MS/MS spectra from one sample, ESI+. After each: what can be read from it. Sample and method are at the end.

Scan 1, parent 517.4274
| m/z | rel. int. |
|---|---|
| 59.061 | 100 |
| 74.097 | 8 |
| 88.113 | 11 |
By mass alone: 88.113 C5H14N+, 74.097 C4H12N+, 59.061 C2H7N2+. RT = 13.3 min

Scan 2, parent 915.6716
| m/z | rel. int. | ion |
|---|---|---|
| 91.931 | 14 |  |
| 184.074 | 15 | C9H12O4+• |
| 469.330 | 100 | C28H46NaO4+ |
| 470.335 | 5 |  |
Tentative composition C56H92NaO8+. (p = 0.56). RT = 13.3 min

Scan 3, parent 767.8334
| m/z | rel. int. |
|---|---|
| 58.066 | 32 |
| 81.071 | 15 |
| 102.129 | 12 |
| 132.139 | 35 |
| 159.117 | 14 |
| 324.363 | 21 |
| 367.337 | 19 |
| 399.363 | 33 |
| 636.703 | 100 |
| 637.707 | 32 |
By mass alone: 159.117 C12H15+, 132.139 C7H18NO+, 102.129 C6H16N+, 81.071 C6H9+, 58.066 C3H8N+. RT = 16.0 min

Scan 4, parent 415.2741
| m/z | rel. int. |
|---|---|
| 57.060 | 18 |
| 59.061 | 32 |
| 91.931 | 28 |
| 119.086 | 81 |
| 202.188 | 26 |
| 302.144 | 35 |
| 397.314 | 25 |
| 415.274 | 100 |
By mass alone: 119.086 C9H11+, 59.061 C2H7N2+. Tentative formulas, best first: C28H35N2O+ 0.13. RT = 7.7 min

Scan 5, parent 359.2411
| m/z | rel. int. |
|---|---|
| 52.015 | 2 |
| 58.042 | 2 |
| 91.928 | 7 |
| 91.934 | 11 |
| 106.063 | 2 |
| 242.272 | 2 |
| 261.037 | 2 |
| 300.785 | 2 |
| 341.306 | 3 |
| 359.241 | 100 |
The ion is C17H36NaO6+. This ion alone may not settle the call. RT = 12.8 min

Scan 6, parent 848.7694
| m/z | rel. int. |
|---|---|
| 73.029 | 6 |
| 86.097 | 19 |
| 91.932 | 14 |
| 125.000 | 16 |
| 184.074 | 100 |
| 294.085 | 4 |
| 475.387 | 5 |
By mass alone: 86.097 C5H12N+, 73.029 C3H5O2+. RT = 13.4 min

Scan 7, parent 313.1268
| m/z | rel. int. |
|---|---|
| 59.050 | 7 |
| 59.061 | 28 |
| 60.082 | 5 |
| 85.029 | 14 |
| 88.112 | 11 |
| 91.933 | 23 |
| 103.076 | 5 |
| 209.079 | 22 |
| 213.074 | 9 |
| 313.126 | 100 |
By mass alone: 103.076 C5H11O2+, 88.112 C5H14N+, 85.029 C4H5O2+, 60.082 C3H10N+, 59.061 C2H7N2+, 59.050 C3H7O+. RT = 1.9 min

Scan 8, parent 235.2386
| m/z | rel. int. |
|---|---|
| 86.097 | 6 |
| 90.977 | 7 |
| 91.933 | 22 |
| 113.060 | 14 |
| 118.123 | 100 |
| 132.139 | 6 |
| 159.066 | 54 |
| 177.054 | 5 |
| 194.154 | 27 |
Possibly a dimer of the ion at 118.123. By mass alone: 132.139 C7H18NO+, 118.123 C6H16NO+. RT = 10.3 min

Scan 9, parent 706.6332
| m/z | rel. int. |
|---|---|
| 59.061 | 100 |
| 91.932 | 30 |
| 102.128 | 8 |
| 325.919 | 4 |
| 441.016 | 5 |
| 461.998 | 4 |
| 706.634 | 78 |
By mass alone: 102.128 C6H16N+, 59.061 C2H7N2+. RT = 14.6 min

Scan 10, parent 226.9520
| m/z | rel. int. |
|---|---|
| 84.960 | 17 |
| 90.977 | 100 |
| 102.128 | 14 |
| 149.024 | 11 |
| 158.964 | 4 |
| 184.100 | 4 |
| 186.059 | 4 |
Likely salt cluster ion: C3HO4F3Na3+. (p = 0.97). RT = 14.7 min

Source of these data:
Organism or sample type: Homo sapiens
MS platform: Q-Exactive
Preparation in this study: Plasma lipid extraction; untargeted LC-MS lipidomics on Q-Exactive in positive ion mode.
Clinical group: normal control
Material: plasma
Method: positive mode LC-MS, Q-Exactive
Study: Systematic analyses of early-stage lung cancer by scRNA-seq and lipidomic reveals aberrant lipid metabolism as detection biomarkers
